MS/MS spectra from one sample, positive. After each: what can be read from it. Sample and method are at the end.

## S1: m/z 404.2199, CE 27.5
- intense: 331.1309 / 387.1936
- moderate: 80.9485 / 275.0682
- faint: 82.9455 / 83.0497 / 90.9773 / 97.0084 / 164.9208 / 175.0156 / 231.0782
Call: Tentative composition C21H30N3O5+. This ion alone may not settle the call. Elutes at 85 s.

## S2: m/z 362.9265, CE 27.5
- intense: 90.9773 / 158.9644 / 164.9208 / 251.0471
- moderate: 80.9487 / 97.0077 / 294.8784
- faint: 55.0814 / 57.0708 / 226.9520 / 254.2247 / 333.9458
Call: Reads as inorganic or metal-containing ion. Confidence 0.80. The spectrum may be mixed. Elutes at 88 s.

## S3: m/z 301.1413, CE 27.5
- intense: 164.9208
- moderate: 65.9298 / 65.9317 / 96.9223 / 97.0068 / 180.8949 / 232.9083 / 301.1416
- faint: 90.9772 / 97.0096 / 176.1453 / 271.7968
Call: The ion is C16H22NaO4+. This ion alone may not settle the call. Much of the strong signal is not assigned to this ion. The spectrum may be mixed. Elutes at 91 s.

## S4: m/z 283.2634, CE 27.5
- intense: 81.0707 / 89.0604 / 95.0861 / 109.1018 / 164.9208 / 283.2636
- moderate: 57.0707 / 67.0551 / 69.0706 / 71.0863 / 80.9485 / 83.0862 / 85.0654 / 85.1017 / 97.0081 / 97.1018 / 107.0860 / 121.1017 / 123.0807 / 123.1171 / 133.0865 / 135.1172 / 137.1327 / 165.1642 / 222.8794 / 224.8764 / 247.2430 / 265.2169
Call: C18H35O2+; most likely C18H34O2 as [M+H]+. No structure assigned. Confidence 0.90. The spectrum may be mixed. Elutes at 90 s.
Peaks: m/z 283.2636 precursor | m/z 247.2430 C18H31+ (loss of 2 H2O) | m/z 165.1642 C12H21+ (loss of C6H14O2) | m/z 137.1327 C10H17+ (loss of C8H18O2) | m/z 135.1172 C10H15+ (loss of C8H20O2) | m/z 123.1171 C9H15+ (loss of C9H20O2) | m/z 123.0807 C8H11O+ (loss of C10H24O) | m/z 121.1017 C9H13+ (loss of C9H22O2) | m/z 109.1018 C8H13+ (loss of C10H22O2) | m/z 107.0860 C8H11+ (loss of C10H24O2) | m/z 97.1018 C7H13+ (loss of C11H22O2) | m/z 95.0861 C7H11+ (loss of C11H24O2) | m/z 85.1017 C6H13+ (loss of C12H22O2) | m/z 85.0654 C5H9O+ (loss of C13H26O) | m/z 83.0862 C6H11+ | m/z 81.0707 C6H9+ | m/z 71.0863 C5H11+ | m/z 69.0706 C5H9+ | m/z 67.0551 C5H7+ | m/z 57.0707 C4H9+

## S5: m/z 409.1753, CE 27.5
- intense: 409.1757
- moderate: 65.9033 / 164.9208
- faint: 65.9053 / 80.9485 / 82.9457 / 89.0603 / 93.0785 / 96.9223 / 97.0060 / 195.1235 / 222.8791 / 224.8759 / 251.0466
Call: Tentative composition C21H26N2NaO5+. This ion alone may not settle the call. Elutes at 85 s.

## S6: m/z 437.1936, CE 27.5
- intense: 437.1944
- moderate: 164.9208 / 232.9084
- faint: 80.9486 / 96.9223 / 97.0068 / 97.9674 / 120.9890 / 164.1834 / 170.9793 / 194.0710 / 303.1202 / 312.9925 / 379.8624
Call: Tentative composition C24H30NaO6+. A better scan would help confirm this. Elutes at 85 s.

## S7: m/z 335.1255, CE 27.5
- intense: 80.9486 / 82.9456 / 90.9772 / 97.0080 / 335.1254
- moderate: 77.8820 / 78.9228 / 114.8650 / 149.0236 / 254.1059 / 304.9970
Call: The ion is C19H20NaO4+. This ion alone may not settle the call. Much of the strong signal is not assigned to this ion. Elutes at 88 s.

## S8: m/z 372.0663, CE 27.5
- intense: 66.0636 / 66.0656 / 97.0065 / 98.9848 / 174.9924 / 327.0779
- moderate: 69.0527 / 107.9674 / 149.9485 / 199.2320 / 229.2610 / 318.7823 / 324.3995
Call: Reads as inorganic or metal-containing ion. A better scan would help confirm this. Confidence 0.78. The spectrum may be mixed. Elutes at 90 s.

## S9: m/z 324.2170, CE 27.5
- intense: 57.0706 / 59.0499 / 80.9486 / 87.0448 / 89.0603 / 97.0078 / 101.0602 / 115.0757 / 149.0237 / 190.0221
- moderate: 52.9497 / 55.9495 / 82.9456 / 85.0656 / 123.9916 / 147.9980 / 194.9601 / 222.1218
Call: C18H30NO4+; most likely C18H26O4 as [M+NH4]+. No structure assigned. Likely class: Benzene and substituted derivatives. Confidence 0.83. Elutes at 87 s.
Structure candidates for C18H26O4 [M+NH4]+, most likely first: Dipentyl phthalate, CCCCCOC(=O)c1ccccc1C(=O)OCCCCC (0.30) | Monoisodecyl phthalate, CC(C)CCCCCCCOC(=O)c1ccccc1C(=O)O (0.04) | not listed (0.66)
Peaks: m/z 149.0237 C8H5O3+ (loss of C10H25NO) | m/z 115.0757 C6H11O2+ | m/z 101.0602 C5H9O2+ | m/z 87.0448 C4H7O2+ | m/z 85.0656 C5H9O+ | m/z 59.0499 C3H7O+ | m/z 57.0706 C4H9+

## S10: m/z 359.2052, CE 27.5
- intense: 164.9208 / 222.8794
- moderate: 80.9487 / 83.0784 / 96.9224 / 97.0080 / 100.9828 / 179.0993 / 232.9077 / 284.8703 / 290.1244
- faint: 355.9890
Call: Tentative composition C21H28NO4+. The selected precursor is its M+1 isotope peak. The spectrum may be mixed. Elutes at 89 s.

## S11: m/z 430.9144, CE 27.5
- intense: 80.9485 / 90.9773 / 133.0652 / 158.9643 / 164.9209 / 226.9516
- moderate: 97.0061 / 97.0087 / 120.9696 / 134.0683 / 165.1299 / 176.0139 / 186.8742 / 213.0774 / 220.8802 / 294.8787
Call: Reads as salt cluster ion (C6H6O12Na7+). Confidence 0.84. Elutes at 91 s.

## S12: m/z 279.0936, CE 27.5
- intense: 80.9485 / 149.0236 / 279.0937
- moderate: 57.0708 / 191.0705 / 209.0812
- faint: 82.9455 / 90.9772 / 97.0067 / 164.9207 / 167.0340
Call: Tentative composition C18H16OP+. The call may need more than this one scan. Much of the strong signal is not assigned to this ion. The spectrum may be mixed. Elutes at 88 s.

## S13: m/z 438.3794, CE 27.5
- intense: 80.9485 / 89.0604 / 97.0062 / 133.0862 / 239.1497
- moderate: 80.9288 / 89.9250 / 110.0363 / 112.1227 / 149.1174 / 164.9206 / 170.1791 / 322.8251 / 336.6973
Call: C23H52NO6+; most likely C23H48O6 as [M+NH4]+. No structure assigned. Confidence 0.85. Elutes at 90 s.
Structure candidates for C23H48O6 [M+NH4]+, most likely first: 2-[2-[2-[2-(2-tridecoxyethoxy)ethoxy]ethoxy]ethoxy]ethanol, CCCCCCCCCCCCCOCCOCCOCCOCCOCCO (0.30) | CCCCCCCCCCCC(C)OCCOCCOCCOCCOCCO (in silico) (0.07) | not listed (0.63)
Peaks: m/z 239.1497 C10H23O6+ (loss of C13H29N) | m/z 149.1174 C7H17O3+

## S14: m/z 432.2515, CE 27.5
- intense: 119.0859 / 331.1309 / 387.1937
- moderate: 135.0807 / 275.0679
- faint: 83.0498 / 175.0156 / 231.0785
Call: Mass differences fit C2H7N to 387.1937. Formula candidates: C21H39NO6P+ 0.85. The first would be C21H38NO6P as [M+H]+. Under C21H39NO6P+: main product ions: 387.1937 C19H32O6P+, 331.1309 C15H24O6P+, 275.0679 C11H16O6P+, 175.0156 C6H8O4P+, 135.0807 C9H11O+, 119.0859 C9H11+. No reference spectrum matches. Elutes at 84 s.

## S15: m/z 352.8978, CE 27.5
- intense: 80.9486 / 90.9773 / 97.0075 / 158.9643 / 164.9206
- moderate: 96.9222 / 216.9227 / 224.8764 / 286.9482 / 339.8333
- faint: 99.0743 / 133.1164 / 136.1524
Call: Reads as inorganic or metal-containing ion. Confidence 0.80. Elutes at 90 s.

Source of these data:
Species: Homo sapiens
Acquired on: Thermo Q Exactive Orbitrap
Study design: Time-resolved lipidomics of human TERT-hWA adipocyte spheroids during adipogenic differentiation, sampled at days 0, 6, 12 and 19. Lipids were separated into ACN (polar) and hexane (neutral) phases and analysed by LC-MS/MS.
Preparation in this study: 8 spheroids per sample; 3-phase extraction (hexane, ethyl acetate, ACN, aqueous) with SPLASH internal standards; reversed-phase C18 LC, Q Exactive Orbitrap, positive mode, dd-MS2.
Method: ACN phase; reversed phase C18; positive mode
Extract: ACN phase
Material: Adipocyte spheroids
Time: day 0
Treatment: adipogenic differentiation cocktail
Strain: TERT-hWA
Title: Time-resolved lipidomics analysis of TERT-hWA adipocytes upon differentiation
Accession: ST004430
